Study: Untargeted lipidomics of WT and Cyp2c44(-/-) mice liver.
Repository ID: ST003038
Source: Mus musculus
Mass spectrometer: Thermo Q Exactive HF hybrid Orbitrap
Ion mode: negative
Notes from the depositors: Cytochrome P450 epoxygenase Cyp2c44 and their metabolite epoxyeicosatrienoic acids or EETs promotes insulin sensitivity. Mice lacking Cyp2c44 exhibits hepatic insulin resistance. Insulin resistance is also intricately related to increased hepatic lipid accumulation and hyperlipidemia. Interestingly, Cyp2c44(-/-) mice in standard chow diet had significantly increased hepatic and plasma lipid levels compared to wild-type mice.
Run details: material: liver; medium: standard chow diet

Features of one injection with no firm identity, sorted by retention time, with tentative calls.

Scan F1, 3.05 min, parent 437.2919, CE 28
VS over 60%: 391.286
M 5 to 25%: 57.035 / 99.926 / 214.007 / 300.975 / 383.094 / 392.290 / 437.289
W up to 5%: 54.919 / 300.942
Tentative composition C25H41O6-. Class: Steroids and steroid derivatives.
Peak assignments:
  437.289 = C25H41O6- (precursor)
  391.286 = C24H39O4- loss of CH2O2
  57.035 = C3H5O-

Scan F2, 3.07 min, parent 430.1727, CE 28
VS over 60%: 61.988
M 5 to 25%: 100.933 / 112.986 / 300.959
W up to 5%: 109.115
Tentative composition C19H28NO10-.

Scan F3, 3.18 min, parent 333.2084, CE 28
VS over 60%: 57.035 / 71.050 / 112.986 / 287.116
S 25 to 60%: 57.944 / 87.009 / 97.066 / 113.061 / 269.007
Tentative composition C20H29O4-. A better scan would help confirm this. The spectrum may be mixed.
Peak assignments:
  113.061 = C6H9O2-
  97.066 = C6H9O-
  87.009 = C3H3O3-
  71.050 = C4H7O-
  57.035 = C3H5O-

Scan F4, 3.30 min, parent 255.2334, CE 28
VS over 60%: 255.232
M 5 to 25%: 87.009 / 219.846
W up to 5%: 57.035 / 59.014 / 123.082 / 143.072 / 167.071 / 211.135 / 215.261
Likely formula C16H32O2 ([M-H]-, ion C16H31O2-). The spectrum may be mixed.

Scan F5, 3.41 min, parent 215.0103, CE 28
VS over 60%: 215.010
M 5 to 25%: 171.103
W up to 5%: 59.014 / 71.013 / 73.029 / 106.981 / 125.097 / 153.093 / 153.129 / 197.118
Low-mass fragments fit 59.014 C2H3O2-. No formula scored well. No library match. The spectrum may be mixed.

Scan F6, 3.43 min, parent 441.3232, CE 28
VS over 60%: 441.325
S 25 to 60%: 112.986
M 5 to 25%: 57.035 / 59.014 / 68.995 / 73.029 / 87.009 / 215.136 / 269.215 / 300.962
Low-mass fragments fit 87.009 C3H3O3-, 73.029 C3H5O2-, 59.014 C2H3O2-, 57.035 C3H5O-. No formula scored well. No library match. The spectrum may be mixed.

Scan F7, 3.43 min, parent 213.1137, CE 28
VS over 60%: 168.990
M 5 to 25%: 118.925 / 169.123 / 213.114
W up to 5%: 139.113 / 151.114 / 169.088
Tentative composition C11H17O4-. This spectrum alone may not be enough to confirm it. Much of the strong signal is not assigned to this ion. The spectrum may be mixed.

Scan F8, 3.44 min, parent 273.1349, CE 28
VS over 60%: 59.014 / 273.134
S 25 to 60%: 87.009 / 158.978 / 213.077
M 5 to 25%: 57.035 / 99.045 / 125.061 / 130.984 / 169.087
Tentative composition C13H21O6-. The spectrum may be mixed.
Peak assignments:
  273.134 = C13H21O6- (precursor)
  213.077 = C10H13O5- loss of C3H8O
  169.087 = C9H13O3-
  125.061 = C7H9O2-
  99.045 = C5H7O2-
  87.009 = C3H3O3-
  59.014 = C2H3O2-
  57.035 = C3H5O-

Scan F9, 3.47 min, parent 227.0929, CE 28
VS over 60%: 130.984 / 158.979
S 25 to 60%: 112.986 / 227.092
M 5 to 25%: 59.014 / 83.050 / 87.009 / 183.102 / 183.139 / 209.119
Tentative composition C11H15O5-. Much of the strong signal is not assigned to this ion. The spectrum may be mixed.

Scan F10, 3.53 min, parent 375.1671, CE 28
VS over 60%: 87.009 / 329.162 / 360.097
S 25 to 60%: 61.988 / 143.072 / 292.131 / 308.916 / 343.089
Tentative composition C17H27O9-. This ion alone may not settle the call. The spectrum may be mixed.
Peak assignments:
  329.162 = C16H25O7- loss of CH2O2
  292.131 = C16H20O5-•
  143.072 = C7H11O3-
  87.009 = C3H3O3-

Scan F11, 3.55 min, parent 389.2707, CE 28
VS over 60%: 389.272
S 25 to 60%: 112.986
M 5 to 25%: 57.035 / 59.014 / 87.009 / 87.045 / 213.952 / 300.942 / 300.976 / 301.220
Ion formula C24H37O4-; adduct and structure open. A better scan would help confirm this. The spectrum may be mixed.

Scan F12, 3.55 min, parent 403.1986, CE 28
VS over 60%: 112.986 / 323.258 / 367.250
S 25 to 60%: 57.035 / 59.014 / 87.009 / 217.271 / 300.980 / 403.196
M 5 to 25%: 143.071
Tentative composition C19H31O9-. This spectrum alone may not be enough to confirm it. Much of the strong signal is not assigned to this ion. The spectrum may be mixed.

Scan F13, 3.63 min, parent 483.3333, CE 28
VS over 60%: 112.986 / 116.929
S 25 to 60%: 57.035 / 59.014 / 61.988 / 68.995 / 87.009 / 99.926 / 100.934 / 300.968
Low-mass fragments fit 87.009 C3H3O3-, 59.014 C2H3O2-, 57.035 C3H5O-. No formula scored well. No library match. The spectrum may be mixed.

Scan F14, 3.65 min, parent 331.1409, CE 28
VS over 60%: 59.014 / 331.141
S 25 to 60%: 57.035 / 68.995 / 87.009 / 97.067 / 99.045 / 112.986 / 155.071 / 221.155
Tentative composition C15H23O8-. A better scan would help confirm this. The spectrum may be mixed.
Peak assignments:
  331.141 = C15H23O8- (precursor)
  155.071 = C8H11O3-
  99.045 = C5H7O2-
  97.067 = C6H9O-
  87.009 = C3H3O3-
  59.014 = C2H3O2-
  57.035 = C3H5O-

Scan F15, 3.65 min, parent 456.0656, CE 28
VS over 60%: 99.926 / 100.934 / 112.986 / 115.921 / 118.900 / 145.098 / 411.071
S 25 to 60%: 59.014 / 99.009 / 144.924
Reads as inorganic or metal-containing ion.

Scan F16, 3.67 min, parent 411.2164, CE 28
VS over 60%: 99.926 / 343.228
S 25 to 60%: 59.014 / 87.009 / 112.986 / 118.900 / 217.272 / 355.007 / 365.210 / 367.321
Neutral losses: CH2O2 to 365.210. Low-mass fragments fit 87.009 C3H3O3-, 59.014 C2H3O2-. No formula scored well. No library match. The spectrum may be mixed.

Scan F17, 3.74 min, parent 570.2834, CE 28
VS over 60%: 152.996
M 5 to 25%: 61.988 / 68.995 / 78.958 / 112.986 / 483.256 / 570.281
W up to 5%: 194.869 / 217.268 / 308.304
Tentative composition C28H45NO9P-. Class: Glycerophospholipids.
Peak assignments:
  570.281 = C28H45NO9P- (precursor)
  152.996 = C3H6O5P-
  78.958 = O3P-

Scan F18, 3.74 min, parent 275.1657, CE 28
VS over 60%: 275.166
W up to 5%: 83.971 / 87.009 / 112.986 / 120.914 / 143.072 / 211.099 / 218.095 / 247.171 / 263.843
Likely formula C17H24O3 ([M-H]-, ion C17H23O3-).
Peak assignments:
  275.166 = C17H23O3- (precursor)
  247.171 = C16H23O2- loss of CO
  218.095 = C13H14O3-•
  143.072 = C7H11O3-
  87.009 = C3H3O3-

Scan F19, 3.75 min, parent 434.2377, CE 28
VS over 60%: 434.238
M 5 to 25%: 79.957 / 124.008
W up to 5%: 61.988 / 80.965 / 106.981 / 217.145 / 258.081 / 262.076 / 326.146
A weak lead: FA 22:6 amide of taurine, C24H37NO4S, [M-H]-.
Peak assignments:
  434.238 = C24H36NO4S- (precursor)
  258.081 = C11H16NO4S-
  217.145 = C11H21O4-
  124.008 = C2H6NO3S-
  106.981 = C2H3O3S-
  80.965 = HO3S-

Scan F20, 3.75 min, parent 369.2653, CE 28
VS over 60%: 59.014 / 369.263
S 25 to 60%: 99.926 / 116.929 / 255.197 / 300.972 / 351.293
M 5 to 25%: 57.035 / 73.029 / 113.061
Tentative composition C21H37O5-. The spectrum may be mixed.
Peak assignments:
  369.263 = C21H37O5- (precursor)
  255.197 = C15H27O3-
  113.061 = C6H9O2-
  73.029 = C3H5O2-
  59.014 = C2H3O2-
  57.035 = C3H5O-

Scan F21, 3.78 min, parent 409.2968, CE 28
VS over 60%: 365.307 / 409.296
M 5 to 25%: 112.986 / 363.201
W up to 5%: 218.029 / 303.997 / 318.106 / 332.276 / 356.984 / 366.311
Likely formula C24H42O5 ([M-H]-, ion C24H41O5-).
Peak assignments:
  409.296 = C24H41O5- (precursor)
  365.307 = C23H41O3- loss of CO2
Structure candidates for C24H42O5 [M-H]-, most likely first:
  CCCCCCCCCCCCCCCCCC(O)=C1C(=O)OC(C)(C)OC1=O 4%
  CCCCC(CC)CC1(C(=O)O)CC2OC2CC1(CC(CC)CCCC)C(=O)O 4%
  CCCCC(CC)CC1(C(=O)O)CCC2OC2C1(CC(CC)CCCC)C(=O)O 4%
  not listed 88%

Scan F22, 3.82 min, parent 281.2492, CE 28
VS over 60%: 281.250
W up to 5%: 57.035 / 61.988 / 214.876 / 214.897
Ion formula C18H33O2-; adduct and structure open. May be an in-source fragment.

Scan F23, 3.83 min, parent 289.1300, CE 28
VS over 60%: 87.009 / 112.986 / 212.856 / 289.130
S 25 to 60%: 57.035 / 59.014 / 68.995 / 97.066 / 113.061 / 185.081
Tentative composition C13H21O7-. A better scan would help confirm this.

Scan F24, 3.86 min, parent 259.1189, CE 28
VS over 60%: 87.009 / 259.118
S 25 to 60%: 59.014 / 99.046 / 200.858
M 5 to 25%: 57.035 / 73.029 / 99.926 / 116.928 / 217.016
Ion formula C12H19O6-; adduct and structure open. A better scan would help confirm this.
Peak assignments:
  259.118 = C12H19O6- (precursor)
  99.046 = C5H7O2-
  87.009 = C3H3O3-
  59.014 = C2H3O2-
  57.035 = C3H5O-

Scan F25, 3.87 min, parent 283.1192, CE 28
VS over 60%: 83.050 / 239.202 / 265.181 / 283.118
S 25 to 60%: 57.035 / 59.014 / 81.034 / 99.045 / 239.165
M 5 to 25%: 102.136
Tentative composition C14H19O6-. This spectrum alone may not be enough to confirm it. The spectrum may be mixed.

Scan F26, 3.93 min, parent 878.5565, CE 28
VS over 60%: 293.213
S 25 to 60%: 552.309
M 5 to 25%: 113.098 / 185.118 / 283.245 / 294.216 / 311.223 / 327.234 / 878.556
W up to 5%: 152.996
Tentative composition C48H81NO11P-.
Peak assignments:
  878.556 = C48H81NO11P- (precursor)
  552.309 = C29H47NO7P-
  327.234 = C22H31O2-
  311.223 = C18H31O4-
  293.213 = C18H29O3-
  283.245 = C21H31-
  185.118 = C10H17O3-
  152.996 = C3H6O5P-
  113.098 = C7H13O-

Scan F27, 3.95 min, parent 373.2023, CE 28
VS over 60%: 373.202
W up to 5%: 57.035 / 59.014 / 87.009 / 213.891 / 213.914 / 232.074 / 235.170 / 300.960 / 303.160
Tentative composition C22H29O5-.
Peak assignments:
  373.202 = C22H29O5- (precursor)
  303.160 = C18H23O4- loss of C4H6O
  235.170 = C15H23O2-
  232.074 = C13H12O4-•
  87.009 = C3H3O3-
  59.014 = C2H3O2-
  57.035 = C3H5O-

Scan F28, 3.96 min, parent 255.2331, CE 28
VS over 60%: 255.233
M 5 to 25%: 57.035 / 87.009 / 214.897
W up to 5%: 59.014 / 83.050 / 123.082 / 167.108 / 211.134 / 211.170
Likely formula C16H32O2 ([M-H]-, ion C16H31O2-). The spectrum may be mixed.

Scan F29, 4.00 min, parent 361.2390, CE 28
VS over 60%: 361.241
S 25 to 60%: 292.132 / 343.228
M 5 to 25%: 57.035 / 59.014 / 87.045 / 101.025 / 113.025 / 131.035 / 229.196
Ion formula C22H33O4-; adduct and structure open.
Peak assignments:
  361.241 = C22H33O4- (precursor)
  343.228 = C22H31O3- loss of H2O
  229.196 = C17H25-
  131.035 = C5H7O4-
  113.025 = C5H5O3-
  101.025 = C4H5O3-
  87.045 = C4H7O2-
  59.014 = C2H3O2-
  57.035 = C3H5O-

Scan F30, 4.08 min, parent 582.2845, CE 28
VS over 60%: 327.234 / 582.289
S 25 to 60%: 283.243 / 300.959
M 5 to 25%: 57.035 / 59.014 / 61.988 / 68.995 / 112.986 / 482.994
Low-mass fragments fit 59.014 C2H3O2-, 57.035 C3H5O-. No formula scored well. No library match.
